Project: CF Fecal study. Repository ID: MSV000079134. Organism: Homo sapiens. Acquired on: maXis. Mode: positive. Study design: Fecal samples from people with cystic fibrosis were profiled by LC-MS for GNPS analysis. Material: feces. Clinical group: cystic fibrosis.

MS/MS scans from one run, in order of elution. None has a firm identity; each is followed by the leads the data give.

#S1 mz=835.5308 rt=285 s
371.2562, 4; 405.2631, 3; 407.2771, 2; 427.2455, 100 [C24H36NaO5+]; 428.2486, 42; 429.2563, 18; 430.2614, 3; 431.2750, 3; 445.2532, 4 [C33H33O+]; 447.2690, 2; 831.4973, 7; 832.5034, 5; 833.5139, 9; 835.5254, 3 [C48H76NaO10+ precursor]
Assignment: The ion is C48H76NaO10+. Class: Steroids and steroid derivatives.
Structure candidates for C24H38O5 [2M+Na]+, most likely first: 22% 3-Dehydrocholic acid, CC(CCC(=O)O)C1CCC2C3C(O)CC4CC(=O)CCC4(C)C3CC(O)C12C; 78% something else

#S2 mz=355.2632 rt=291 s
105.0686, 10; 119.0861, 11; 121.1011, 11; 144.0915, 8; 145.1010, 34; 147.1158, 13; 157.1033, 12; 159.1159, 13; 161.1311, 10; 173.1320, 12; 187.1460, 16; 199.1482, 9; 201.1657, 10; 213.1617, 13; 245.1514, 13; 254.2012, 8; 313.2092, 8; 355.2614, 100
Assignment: The ion is C24H35O2+. Possibly formed in the source.

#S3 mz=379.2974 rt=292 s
129.0698, 3; 135.0812, 3; 147.0812, 9 [C10H11O+]; 151.0757, 4 [C9H11O2+]; 157.1012, 4; 161.0963, 4 [C11H13O+]; 163.0760, 8 [C10H11O2+]; 171.1167, 4 [C13H15+]; 175.0758, 7 [C11H11O2+]; 175.1116, 4 [C12H15O+]; 185.0949, 5; 245.1892, 5 [C17H25O+]; 273.1844, 4; 344.2589, 11 [C22H34NO2+ (H2O + NH3 lost)]; 345.2614, 3; 361.2863, 100 [C22H37N2O2+ (H2O lost)]; 362.2883, 18; 379.2967, 78 [C22H39N2O3+ precursor]
Assignment: C22H39N2O3+; most likely C22H38N2O3 as [M+H]+. No structure assigned.

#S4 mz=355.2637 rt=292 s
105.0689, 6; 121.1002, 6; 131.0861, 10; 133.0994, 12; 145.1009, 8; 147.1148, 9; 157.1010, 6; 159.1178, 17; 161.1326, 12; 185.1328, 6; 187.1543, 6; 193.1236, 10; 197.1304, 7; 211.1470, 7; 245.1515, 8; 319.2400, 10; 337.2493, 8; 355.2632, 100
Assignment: The ion is C24H35O2+. Possibly formed in the source.

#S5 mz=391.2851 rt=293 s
105.0692, 10 [C8H9+]; 119.0860, 10 [C9H11+]; 121.1017, 11 [C9H13+]; 131.0850, 9 [C10H11+]; 133.1003, 17 [C10H13+]; 145.1024, 21; 147.1163, 30 [C11H15+]; 161.1321, 24 [C12H17+]; 173.1349, 12; 175.1478, 18 [C13H19+]; 211.1512, 9; 247.1709, 12; 337.2506, 33; 353.2500, 9; 355.2623, 100 [C24H35O2+ (2 H2O lost)]; 356.2640, 36; 373.2736, 89 [C24H37O3+ (H2O lost)]; 374.2771, 19
Assignment: [M+H]+ of C24H38O4; a weak lead is 3a,7k-chenodeoxy-cholic-acid, CC(CCC(=O)O)C1CCC2C3C(=O)CC4CC(O)CCC4(C)C3CCC12C or something close to it. Class: Steroids and steroid derivatives.
Structure candidates, most likely first: 21% 3a,7k-chenodeoxy-cholic-acid, CC(CCC(=O)O)C1CCC2C3C(=O)CC4CC(O)CCC4(C)C3CCC12C as [M+H]+; 9% 3beta-Hydroxy-11-oxo-5beta-cholan-24-oic Acid, CC(CCC(=O)O)C1CCC2C3CCC4CC(O)CCC4(C)C3C(=O)CC12C as [M+H]+; 8% CC(CCC(=O)O)C1CCC2C3CC(=O)C4CC(O)CCC4(C)C3CCC12C as [M+H]+; 5% 6a,12a-Dihydroxylithocholic acid, CC(CCC(=O)O)C1CCC2C3CC(O)C4CC(O)CCC4(C)C3CC(O)C12C as [M+H-H2O]+; 3% CC(CCC(=O)O)C1CCC2C3CCC4CCCCC4(C)C3C(=O)C(O)C12C as [M+H]+; 54% something else

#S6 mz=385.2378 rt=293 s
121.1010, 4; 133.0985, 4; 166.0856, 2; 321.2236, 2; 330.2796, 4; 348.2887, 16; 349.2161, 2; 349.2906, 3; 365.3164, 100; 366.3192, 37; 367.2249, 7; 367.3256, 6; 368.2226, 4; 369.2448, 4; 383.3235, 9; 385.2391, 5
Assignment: Tentative composition C24H33O4+. This spectrum alone may not be enough to confirm it. Much of the strong signal is not assigned to this ion.

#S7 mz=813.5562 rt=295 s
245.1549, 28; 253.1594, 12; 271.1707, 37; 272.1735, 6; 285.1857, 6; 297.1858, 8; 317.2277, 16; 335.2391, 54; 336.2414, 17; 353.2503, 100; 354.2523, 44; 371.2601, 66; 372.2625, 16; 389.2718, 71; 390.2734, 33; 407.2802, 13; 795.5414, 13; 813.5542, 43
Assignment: The ion is C48H77O10+.

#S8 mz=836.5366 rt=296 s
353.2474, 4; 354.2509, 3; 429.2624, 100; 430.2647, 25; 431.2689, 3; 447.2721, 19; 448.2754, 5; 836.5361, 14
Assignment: The ion is C48H76NaO10+. What was isolated is the M+1 isotope of that ion.

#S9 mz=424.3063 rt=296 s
157.1014, 8 [C12H13+]; 183.1188, 8; 197.1313, 8; 225.1634, 8 [C17H21+]; 227.1448, 7; 235.1482, 12; 243.1375, 8; 245.1533, 9; 271.1695, 14; 335.2363, 31 [C24H31O+ (H11NO4 lost)]; 336.2409, 9; 353.2481, 100 [C24H33O2+ (H9NO3 lost)]; 354.2503, 27; 371.2582, 51 [C24H35O3+ (2 H2O + NH3 lost)]; 372.2603, 14; 389.2681, 58 [C24H37O4+ (H2O + NH3 lost)]; 390.2719, 15; 407.2807, 8 [C24H39O5+ (NH3 lost)]
Assignment: Tentatively 7-Ketodeoxycholic acid, CC(CCC(=O)O)C1CCC2C3C(=O)CC4CC(O)CCC4(C)C3CC(O)C12C (C24H38O5, [M+NH4]+). Class: Steroids and steroid derivatives.
Structure candidates for C24H38O5 [M+NH4]+, most likely first: 65% 7-Ketodeoxycholic acid, CC(CCC(=O)O)C1CCC2C3C(=O)CC4CC(O)CCC4(C)C3CC(O)C12C; 35% something else

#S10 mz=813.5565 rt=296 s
243.1385, 12 [C16H19O2+]; 245.1546, 19 [C16H21O2+]; 253.1596, 8 [C18H21O+]; 271.1703, 25 [C18H23O2+]; 307.2432, 15 [C23H31+]; 317.2273, 10 [C24H29+]; 335.2388, 44 [C24H31O+]; 336.2413, 13; 353.2503, 100; 354.2523, 41; 371.2599, 65 [C24H35O3+]; 372.2617, 16; 389.2708, 81 [C24H37O4+]; 390.2726, 23; 407.2820, 72; 408.2837, 38 [C31H36+•]; 795.5400, 7 [C48H75O9+ (H2O lost)]; 813.5518, 33 [C48H77O10+ precursor]
Assignment: The ion is C48H77O10+. Class: Steroids and steroid derivatives.

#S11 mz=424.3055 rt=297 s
143.0848, 11 [C11H11+]; 183.1168, 9 [C14H15+]; 199.1491, 14 [C15H19+]; 213.1652, 9 [C16H21+]; 243.1374, 9; 271.1672, 11; 307.2420, 13 [C23H31+]; 335.2368, 21 [C24H31O+ (H11NO4 lost)]; 351.2311, 14; 353.2476, 100 [C24H33O2+ (H9NO3 lost)]; 354.2502, 18; 369.2426, 34; 371.2578, 35 [C24H35O3+ (2 H2O + NH3 lost)]; 387.2526, 16; 389.2688, 54 [C24H37O4+ (H2O + NH3 lost)]; 390.2711, 20; 407.2796, 31 [C24H39O5+ (NH3 lost)]; 422.2881, 15
Assignment: Tentatively 7-Ketodeoxycholic acid, CC(CCC(=O)O)C1CCC2C3C(=O)CC4CC(O)CCC4(C)C3CC(O)C12C (C24H38O5, [M+NH4]+). Class: Steroids and steroid derivatives.
Structure candidates for C24H38O5 [M+NH4]+, most likely first: 62% 7-Ketodeoxycholic acid, CC(CCC(=O)O)C1CCC2C3C(=O)CC4CC(O)CCC4(C)C3CC(O)C12C; 38% something else

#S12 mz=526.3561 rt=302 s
122.0269, 15 [C3H8NO2S+]; 135.1154, 13; 147.1169, 21 [C11H15+]; 161.1368, 11 [C9H21S+]; 175.1482, 12 [C13H19+]; 187.1469, 11; 199.1488, 16 [C15H19+]; 201.1629, 18 [C15H21+]; 215.1824, 13 [C13H27S+]; 239.1811, 14; 254.2023, 12 [C19H26+•]; 255.2116, 14 [C19H27+]; 283.2386, 11; 351.3039, 15 [C26H39+]; 490.3348, 34 [C29H48NO3S+ (2 H2O lost)]; 508.3438, 100 [C29H50NO4S+ (H2O lost)]; 509.3524, 28 [C29H51NO4S+•]; 526.3561, 85 [C29H52NO5S+ precursor]
Assignment: The ion is C29H52NO5S+. A better scan would help confirm this.

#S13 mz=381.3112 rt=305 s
131.0852, 7 [C10H11+]; 135.0820, 6; 145.0997, 6; 151.0751, 14 [C9H11O2+]; 163.0759, 10 [C10H11O2+]; 163.1090, 7; 165.0902, 7 [C10H13O2+]; 173.0964, 7 [C12H13O+]; 175.1108, 6 [C12H15O+]; 177.0926, 5; 247.2011, 6 [C12H27N2O3+]; 275.1995, 9; 346.2750, 12 [C22H36NO2+ (H2O + NH3 lost)]; 347.2762, 5; 363.2995, 100 [C22H39N2O2+ (H2O lost)]; 364.3030, 24; 365.3070, 10; 381.3105, 71 [C22H41N2O3+ precursor]
Assignment: Tentative composition C22H41N2O3+.

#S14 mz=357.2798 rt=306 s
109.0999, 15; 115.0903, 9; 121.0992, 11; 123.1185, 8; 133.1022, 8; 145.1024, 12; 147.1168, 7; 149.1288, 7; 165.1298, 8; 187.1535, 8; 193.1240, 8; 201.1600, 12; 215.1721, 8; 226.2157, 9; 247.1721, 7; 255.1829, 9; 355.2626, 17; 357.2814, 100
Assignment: The ion is C24H37O2+.

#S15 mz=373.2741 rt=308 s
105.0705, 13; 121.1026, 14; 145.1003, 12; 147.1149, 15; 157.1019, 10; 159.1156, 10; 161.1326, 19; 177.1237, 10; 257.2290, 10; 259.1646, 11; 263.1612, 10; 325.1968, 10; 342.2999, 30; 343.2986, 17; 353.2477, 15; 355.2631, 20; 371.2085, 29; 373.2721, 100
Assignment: The ion is C24H37O3+. Possibly formed in the source.

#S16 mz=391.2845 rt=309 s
131.0851, 6 [C10H11+]; 133.1018, 16 [C10H13+]; 145.1015, 9 [C11H13+]; 147.1170, 12 [C11H15+]; 159.1177, 6 [C12H15+]; 161.1323, 11 [C12H17+]; 171.1152, 7; 199.1459, 10; 213.1638, 11 [C16H21+]; 247.1689, 6 [C16H23O2+]; 337.2511, 9 [C24H33O+ (3 H2O lost)]; 353.2472, 10; 354.2469, 10; 355.2628, 100 [C24H35O2+ (2 H2O lost)]; 356.2659, 31; 371.2566, 25; 373.2737, 65 [C24H37O3+ (H2O lost)]; 374.2770, 14
Assignment: [M+H-H2O]+ of C24H40O5; a weak lead is cholic acid, CC(CCC(=O)O)C1CCC2C3C(O)CC4CC(O)CCC4(C)C3CC(O)C12C or something close to it. Class: Steroids and steroid derivatives.
Structure candidates, most likely first: 6% 3beta-Hydroxy-11-oxo-5beta-cholan-24-oic Acid, CC(CCC(=O)O)C1CCC2C3CCC4CC(O)CCC4(C)C3C(=O)CC12C as [M+H]+; 4% cholic acid, CC(CCC(=O)O)C1CCC2C3C(O)CC4CC(O)CCC4(C)C3CC(O)C12C as [M+H-H2O]+; 4% 3a,7k-chenodeoxy-cholic-acid, CC(CCC(=O)O)C1CCC2C3C(=O)CC4CC(O)CCC4(C)C3CCC12C as [M+H]+; 86% something else

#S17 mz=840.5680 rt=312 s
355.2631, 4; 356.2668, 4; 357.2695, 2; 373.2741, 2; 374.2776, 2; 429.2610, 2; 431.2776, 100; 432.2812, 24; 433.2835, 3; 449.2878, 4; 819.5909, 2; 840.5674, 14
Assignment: Tentative composition C48H80NaO10+. What was isolated is the M+1 isotope of that ion.

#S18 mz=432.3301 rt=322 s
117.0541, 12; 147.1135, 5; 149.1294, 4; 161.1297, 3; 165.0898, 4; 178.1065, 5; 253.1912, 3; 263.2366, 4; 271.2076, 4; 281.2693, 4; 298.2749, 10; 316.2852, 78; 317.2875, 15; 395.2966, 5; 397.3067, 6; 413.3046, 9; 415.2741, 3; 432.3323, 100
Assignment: Tentative formulas, best first: C23H46NO6+ (score 0.12, explains 37%). Fragments with one fitting formula: 117.0541 C5H9O3+.

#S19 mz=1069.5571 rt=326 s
127.0380, 15; 129.0545, 18 [C6H9O3+]; 141.0174, 14 [C6H5O4+]; 145.0492, 56 [C6H9O4+]; 163.0592, 13 [C6H11O5+]; 187.1472, 12 [C14H19+]; 201.1639, 16 [C15H21+]; 205.1568, 15; 217.1956, 18 [C16H25+]; 405.3512, 23 [C30H45+]; 423.3622, 100 [C30H47O+]; 424.3657, 29; 567.4022, 43; 568.4088, 19; 585.4115, 13; 761.4456, 14 [C42H65O12+]; 762.4484, 14; 923.5016, 13 [C48H75O17+]
Assignment: [M+H]+ of C54H84O21; a weak lead is Soyasaponin bg, CC1=C(O)C(=O)CC(OC2CC(C)(C)CC3C4=CCC5C6(C)CCC(OC7OC(C(=O)O)C(O)C(O)C7OC7OC(CO)C(O)C(O)C7OC7OC(C)C(O)C(O)C7O)C(C)(CO)C6CCC5(C)C4(C)CCC23C)O1 or something close to it.
Structure candidates for C54H84O21 [M+H]+, most likely first: 68% Soyasaponin bg, CC1=C(O)C(=O)CC(OC2CC(C)(C)CC3C4=CCC5C6(C)CCC(OC7OC(C(=O)O)C(O)C(O)C7OC7OC(CO)C(O)C(O)C7OC7OC(C)C(O)C(O)C7O)C(C)(CO)C6CCC5(C)C4(C)CCC23C)O1; 32% something else

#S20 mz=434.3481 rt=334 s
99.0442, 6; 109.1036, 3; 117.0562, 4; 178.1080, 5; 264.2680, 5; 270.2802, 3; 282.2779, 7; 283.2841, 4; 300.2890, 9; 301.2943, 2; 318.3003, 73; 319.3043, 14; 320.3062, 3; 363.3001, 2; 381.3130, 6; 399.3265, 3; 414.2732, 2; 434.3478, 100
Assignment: Tentative formulas, best first: C23H48NO6+ (score 0.48, explains 54%).

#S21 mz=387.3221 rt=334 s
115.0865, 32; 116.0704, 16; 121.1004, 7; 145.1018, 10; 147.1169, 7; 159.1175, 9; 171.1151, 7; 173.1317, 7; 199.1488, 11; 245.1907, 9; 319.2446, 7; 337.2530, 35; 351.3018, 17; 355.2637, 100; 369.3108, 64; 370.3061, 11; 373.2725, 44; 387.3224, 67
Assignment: Tentative composition C21H43N2O4+. A better scan would help confirm this.

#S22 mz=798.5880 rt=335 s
165.1274, 4 [C11H17O+]; 247.1638, 5; 319.2379, 4; 337.2551, 23; 338.2556, 6; 355.2628, 71 [C24H35O2+]; 356.2682, 24; 357.2734, 5; 373.2734, 72 [C24H37O3+]; 374.2769, 29; 375.2819, 6; 391.2848, 78 [C24H39O4+]; 392.2878, 20; 408.3103, 100 [C24H42NO4+]; 409.3111, 27; 410.3138, 6; 413.2679, 21 [C26H37O4+]; 781.5546, 8
Assignment: [2M+NH4]+ of C24H38O4; probably 7alpha-hydroxy-3-oxo-5beta-cholan-24-oate, CC(CCC(=O)O)C1CCC2C3C(O)CC4CC(=O)CCC4(C)C3CCC12C or a near isomer. This ion alone may not settle the call.

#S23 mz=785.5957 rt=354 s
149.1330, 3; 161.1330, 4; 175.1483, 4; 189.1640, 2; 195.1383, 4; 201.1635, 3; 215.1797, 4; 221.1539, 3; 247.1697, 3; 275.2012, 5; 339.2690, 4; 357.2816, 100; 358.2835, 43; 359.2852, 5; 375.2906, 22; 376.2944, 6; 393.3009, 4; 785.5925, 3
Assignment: The ion is C48H81O8+.

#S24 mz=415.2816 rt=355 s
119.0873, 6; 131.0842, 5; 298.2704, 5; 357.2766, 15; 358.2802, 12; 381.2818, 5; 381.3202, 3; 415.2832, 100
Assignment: C24H40NaO4+; most likely C24H40O4 as [M+Na]+. No structure assigned.

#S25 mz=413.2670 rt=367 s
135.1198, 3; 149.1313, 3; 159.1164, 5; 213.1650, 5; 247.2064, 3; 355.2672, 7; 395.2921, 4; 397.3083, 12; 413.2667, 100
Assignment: C24H38NaO4+; most likely C24H38O4 as [M+Na]+. No structure assigned.
